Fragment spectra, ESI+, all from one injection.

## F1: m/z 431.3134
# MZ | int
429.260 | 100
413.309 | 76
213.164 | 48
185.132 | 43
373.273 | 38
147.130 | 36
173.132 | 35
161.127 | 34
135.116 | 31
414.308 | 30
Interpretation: Ion formula probably C27H43O4+. A better scan would help confirm this. Observed at 312 s.

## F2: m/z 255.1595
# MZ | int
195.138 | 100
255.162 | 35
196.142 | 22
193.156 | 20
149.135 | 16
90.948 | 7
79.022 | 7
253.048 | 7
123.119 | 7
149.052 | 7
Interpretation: Ion formula probably C14H23O4+. A better scan would help confirm this. Observed at 316 s.

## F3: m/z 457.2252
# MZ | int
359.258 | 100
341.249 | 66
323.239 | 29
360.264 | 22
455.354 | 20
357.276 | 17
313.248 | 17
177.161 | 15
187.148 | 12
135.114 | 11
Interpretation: Fragments: 359.258 C23H35O3+, 323.239 C20H35OS+, 187.148 C14H19+. Ion formula probably C23H37O7S+. Observed at 316 s.

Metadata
Organism or sample type: Mus musculus
Mass spectrometer: maXis
Preparation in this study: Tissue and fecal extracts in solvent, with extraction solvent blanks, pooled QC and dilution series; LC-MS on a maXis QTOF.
Title: CalTech murine model autism study
